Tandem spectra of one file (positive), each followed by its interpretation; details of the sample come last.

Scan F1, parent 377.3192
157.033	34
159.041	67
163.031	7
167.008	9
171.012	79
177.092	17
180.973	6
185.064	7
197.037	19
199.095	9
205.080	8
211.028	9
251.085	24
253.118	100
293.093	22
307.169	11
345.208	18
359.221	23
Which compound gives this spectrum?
Ion formula C28H41+; adduct and structure open. A better scan would help confirm this. Much of the strong signal is not assigned to this ion. Eluted at 14.0 min.

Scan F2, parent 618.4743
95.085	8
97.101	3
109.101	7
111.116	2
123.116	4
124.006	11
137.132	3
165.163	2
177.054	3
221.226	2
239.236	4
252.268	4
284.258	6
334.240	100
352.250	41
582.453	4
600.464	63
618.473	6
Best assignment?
Tentatively CCCCCCCCCCCC=CCCCCCCC(O)C(=O)NC(CS(=O)(=O)O)C(O)CCCCCCCCCC or a related isomer (C34H67NO6S, [M+H]+). Class: Fatty Acyls. Eluted at 14.0 min.
Fragment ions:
- 618.473 C34H68NO6S+ precursor
- 600.464 C34H66NO5S+
- 582.453 C34H64NO4S+
- 352.250 C17H38NO4S+
- 334.240 C17H36NO3S+
- 284.258 C17H34NO2+
- 239.236 C16H31O+
- 124.006 C2H6NO3S+
- 123.116 C9H15+
- 109.101 C8H13+
- 95.085 C7H11+

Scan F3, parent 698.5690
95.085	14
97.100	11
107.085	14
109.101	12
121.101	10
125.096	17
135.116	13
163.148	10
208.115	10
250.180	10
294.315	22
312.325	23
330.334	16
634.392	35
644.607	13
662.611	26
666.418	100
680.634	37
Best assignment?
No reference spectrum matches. No formula scored well. By mass alone: 163.148 C12H19+, 135.116 C10H15+, 125.096 C8H13O+, 121.101 C9H13+, 109.101 C8H13+, 107.085 C8H11+, 97.100 C7H13+, 95.085 C7H11+. Eluted at 14.1 min.

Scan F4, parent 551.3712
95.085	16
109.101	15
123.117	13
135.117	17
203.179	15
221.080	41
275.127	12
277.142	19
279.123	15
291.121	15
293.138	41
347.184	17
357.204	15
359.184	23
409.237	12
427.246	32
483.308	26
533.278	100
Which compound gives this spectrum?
Ion formula probably C35H51O5+. Class: Prenol lipids. Eluted at 14.1 min.
Fragment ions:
- 483.308 C30H43O5+
- 427.246 C26H35O5+
- 409.237 C26H33O4+
- 359.184 C21H27O5+
- 357.204 C22H29O4+
- 347.184 C20H27O5+
- 293.138 C16H21O5+
- 291.121 C16H19O5+
- 279.123 C15H19O5+
- 277.142 C16H21O4+
- 275.127 C16H19O4+
- 221.080 C12H13O4+
- 203.179 C15H23+
- 135.117 C10H15+
- 123.117 C9H15+
- 109.101 C8H13+
- 95.085 C7H11+
Structure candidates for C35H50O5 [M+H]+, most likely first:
- CC(C)=CCCC1(C)C(CC=C(C)C)CC2(CC=C(C)C)C(=O)C1(C(=O)C(C)C)C(=O)C1=C2OC(C)(C)C2OC12 (in silico) 0.06
- CC(C)=CCCC(C)=CCC12CC3C(C4OC4(C)C)C(CC=C(C)C)(C1=O)C(=O)C(C(=O)C(C)C)(C2=O)C3(C)C 0.04
- other 0.90

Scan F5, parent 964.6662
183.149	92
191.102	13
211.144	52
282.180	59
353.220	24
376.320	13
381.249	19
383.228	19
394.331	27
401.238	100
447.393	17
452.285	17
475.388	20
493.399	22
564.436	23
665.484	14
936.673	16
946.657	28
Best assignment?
[M+H]+ of C50H89N7O11; probably Peptidolipin NA, CCCCCCCCCCCCCCCCCC1CC(=O)NC(C(C)O)C(=O)NC(C(C)C)C(=O)NC(C)C(=O)N2CCCC2C(=O)NC(C(C)CC)C(=O)NC(C)C(=O)NC(C(C)O)C(=O)O1 or a near isomer. Class: Peptidomimetics. Eluted at 14.2 min.
Fragment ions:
- 946.657 C50H88N7O10+
- 936.673 C49H90N7O10+
- 475.388 C29H51N2O3+
- 447.393 C28H51N2O2+
- 394.331 C24H44NO3+
- 376.320 C24H42NO2+
- 353.220 C22H29N2O2+
- 282.180 C14H24N3O3+
- 211.144 C11H19N2O2+
- 191.102 C7H15N2O4+
- 183.149 C10H19N2O+
Structure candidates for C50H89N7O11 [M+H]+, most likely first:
- Peptidolipin NA, CCCCCCCCCCCCCCCCCC1CC(=O)NC(C(C)O)C(=O)NC(C(C)C)C(=O)NC(C)C(=O)N2CCCC2C(=O)NC(C(C)CC)C(=O)NC(C)C(=O)NC(C(C)O)C(=O)O1 0.75
- other 0.25

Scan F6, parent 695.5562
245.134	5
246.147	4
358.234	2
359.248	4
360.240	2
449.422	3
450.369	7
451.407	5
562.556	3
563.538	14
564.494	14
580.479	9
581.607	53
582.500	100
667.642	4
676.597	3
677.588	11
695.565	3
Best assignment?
Likely inorganic or metal-containing ion. Eluted at 14.2 min.

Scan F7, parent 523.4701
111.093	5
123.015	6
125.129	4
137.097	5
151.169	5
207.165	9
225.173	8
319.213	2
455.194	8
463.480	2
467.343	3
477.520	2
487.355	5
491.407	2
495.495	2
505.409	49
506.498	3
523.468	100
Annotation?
Ion formula C33H63O4+; adduct and structure open. A better scan would help confirm this. Eluted at 14.3 min.

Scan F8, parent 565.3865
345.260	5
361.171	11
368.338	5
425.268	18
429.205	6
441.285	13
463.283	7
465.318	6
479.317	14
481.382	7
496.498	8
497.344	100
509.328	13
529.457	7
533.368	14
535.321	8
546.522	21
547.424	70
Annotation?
Ion formula C36H53O5+; adduct and structure open. A better scan would help confirm this. Eluted at 14.3 min.

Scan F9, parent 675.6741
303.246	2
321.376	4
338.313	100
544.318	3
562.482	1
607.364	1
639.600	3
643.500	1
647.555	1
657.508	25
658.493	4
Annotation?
Ion formula probably C44H87N2O2+. This ion alone may not settle the call. Much of the strong signal is not assigned to this ion. Eluted at 14.4 min.

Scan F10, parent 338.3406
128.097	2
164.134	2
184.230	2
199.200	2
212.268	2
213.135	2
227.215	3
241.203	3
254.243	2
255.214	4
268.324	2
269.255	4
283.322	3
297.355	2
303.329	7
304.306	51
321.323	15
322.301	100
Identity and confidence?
Ion formula probably C22H44NO+. A better scan would help confirm this. Much of the strong signal is not assigned to this ion. Eluted at 14.5 min.

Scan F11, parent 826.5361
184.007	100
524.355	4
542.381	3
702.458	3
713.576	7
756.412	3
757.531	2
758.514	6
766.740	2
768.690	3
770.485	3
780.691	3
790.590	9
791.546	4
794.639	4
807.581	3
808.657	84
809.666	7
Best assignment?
Ion formula probably C48H77NO8P+. A better scan would help confirm this. Eluted at 14.5 min.

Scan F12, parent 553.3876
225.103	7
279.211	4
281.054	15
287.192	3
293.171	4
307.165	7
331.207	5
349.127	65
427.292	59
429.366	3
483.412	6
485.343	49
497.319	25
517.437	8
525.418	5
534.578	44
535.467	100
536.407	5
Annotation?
Ion formula probably C35H53O5+. A better scan would help confirm this. Much of the strong signal is not assigned to this ion. Eluted at 14.5 min.

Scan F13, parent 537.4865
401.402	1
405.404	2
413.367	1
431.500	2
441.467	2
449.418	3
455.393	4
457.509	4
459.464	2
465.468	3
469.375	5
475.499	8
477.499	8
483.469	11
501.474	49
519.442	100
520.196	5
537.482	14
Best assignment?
Ion formula C34H65O4+; adduct and structure open. A better scan would help confirm this. Much of the strong signal is not assigned to this ion. Eluted at 14.6 min.

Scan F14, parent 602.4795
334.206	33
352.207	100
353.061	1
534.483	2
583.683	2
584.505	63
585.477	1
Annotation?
Ion formula probably C34H68NO5S+. A better scan would help confirm this. Much of the strong signal is not assigned to this ion. Eluted at 14.7 min.

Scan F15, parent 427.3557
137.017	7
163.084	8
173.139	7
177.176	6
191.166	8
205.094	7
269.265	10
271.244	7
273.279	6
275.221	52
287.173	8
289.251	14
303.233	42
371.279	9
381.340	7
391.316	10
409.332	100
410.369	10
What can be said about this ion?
Ion formula probably C29H47O2+. A better scan would help confirm this. Much of the strong signal is not assigned to this ion. Eluted at 14.7 min.

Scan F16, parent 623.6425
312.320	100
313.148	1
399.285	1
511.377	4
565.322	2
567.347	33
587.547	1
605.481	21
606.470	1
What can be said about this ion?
Ion formula probably C40H83N2O2+. A better scan would help confirm this. Much of the strong signal is not assigned to this ion. Eluted at 14.7 min.

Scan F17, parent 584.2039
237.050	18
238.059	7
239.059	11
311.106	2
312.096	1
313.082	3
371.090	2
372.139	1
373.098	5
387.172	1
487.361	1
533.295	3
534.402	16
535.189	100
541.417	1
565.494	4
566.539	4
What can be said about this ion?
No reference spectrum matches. Ranked ion formulas (unconfirmed): C29H34N3O8S+ 0.14. Eluted at 14.8 min.

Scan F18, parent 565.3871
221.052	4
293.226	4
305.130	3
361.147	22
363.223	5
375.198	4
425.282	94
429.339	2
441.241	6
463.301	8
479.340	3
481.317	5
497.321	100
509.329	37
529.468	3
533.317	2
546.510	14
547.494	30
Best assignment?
Ion formula probably C36H53O5+. A better scan would help confirm this. Much of the strong signal is not assigned to this ion. Eluted at 14.8 min.

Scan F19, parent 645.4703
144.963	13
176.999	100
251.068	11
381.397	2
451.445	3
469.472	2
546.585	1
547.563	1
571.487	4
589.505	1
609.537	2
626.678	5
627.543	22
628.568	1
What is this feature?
Ion formula probably C39H65O7+. A better scan would help confirm this. Much of the strong signal is not assigned to this ion. Eluted at 14.9 min.

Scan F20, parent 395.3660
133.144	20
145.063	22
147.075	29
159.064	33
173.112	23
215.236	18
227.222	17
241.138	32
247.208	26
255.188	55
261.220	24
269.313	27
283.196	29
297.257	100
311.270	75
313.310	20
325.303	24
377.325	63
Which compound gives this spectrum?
Ion formula probably C29H47+. Much of the strong signal is not assigned to this ion. Eluted at 15.2 min.

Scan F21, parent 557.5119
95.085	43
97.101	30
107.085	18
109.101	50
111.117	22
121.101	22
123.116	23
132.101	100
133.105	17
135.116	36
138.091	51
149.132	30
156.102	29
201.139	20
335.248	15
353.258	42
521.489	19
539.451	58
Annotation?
Ion formula probably C34H69O5+. Eluted at 15.3 min.

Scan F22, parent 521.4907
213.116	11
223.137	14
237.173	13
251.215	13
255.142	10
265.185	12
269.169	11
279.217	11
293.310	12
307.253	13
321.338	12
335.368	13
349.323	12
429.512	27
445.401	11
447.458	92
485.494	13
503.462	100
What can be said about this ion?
Ion formula C34H65O3+; adduct and structure open. This ion alone may not settle the call. Much of the strong signal is not assigned to this ion. Eluted at 15.4 min.

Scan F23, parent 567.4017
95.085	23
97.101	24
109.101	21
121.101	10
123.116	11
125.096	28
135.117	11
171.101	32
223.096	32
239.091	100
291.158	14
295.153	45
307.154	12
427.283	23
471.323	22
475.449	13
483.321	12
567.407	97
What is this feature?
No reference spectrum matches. Ranked ion formulas (unconfirmed): C36H55O5+ 0.74. Under C36H55O5+: fragments: 471.323 C33H43O2+, 427.283 C27H39O4+, 307.154 C17H23O5+, 295.153 C16H23O5+, 291.158 C17H23O4+, 239.091 C12H15O5+, 223.096 C12H15O4+, 171.101 C9H15O3+, 135.117 C10H15+, 125.096 C8H13O+, 123.116 C9H15+, 121.101 C9H13+, 109.101 C8H13+, 97.101 C7H13+, 95.085 C7H11+. Eluted at 15.5 min.

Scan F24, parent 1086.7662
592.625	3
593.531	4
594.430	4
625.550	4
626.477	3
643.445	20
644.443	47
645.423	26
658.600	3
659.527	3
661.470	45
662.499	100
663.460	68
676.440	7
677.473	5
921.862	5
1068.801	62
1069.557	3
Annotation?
Ion formula probably C70H104NO8+. This ion alone may not settle the call. Eluted at 15.5 min.
Fragment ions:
- 677.473 C43H65O6+
- 663.460 C42H63O6+
- 662.499 C39H68NO7+
- 661.470 C42H63NO5+•
- 645.423 C37H59NO8+•
- 644.443 C45H58NO2+
- 643.445 C38H61NO7+•

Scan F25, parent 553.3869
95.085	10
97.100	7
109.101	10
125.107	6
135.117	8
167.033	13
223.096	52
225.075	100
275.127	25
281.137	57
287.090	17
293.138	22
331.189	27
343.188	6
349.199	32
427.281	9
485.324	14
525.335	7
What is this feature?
Likely formula C35H52O5 ([M+H]+, ion C35H53O5+). Class: Prenol lipids. Eluted at 15.5 min.
Fragment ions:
- 485.324 C30H45O5+
- 427.281 C27H39O4+
- 349.199 C20H29O5+
- 343.188 C21H27O4+
- 331.189 C20H27O4+
- 293.138 C16H21O5+
- 287.090 C16H15O5+
- 281.137 C15H21O5+
- 275.127 C16H19O4+
- 225.075 C11H13O5+
- 223.096 C12H15O4+
- 167.033 C8H7O4+
- 135.117 C10H15+
- 109.101 C8H13+
- 97.100 C7H13+
- 95.085 C7H11+

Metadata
Source given for the study: soil microbial community
Acquired on: LTQ Orbitrap Velos Pro
Material: arid grassland soil
Time: 0 min after wet-up
Method: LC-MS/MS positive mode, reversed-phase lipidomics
Treatment: dry soil, no rewetting
Dataset: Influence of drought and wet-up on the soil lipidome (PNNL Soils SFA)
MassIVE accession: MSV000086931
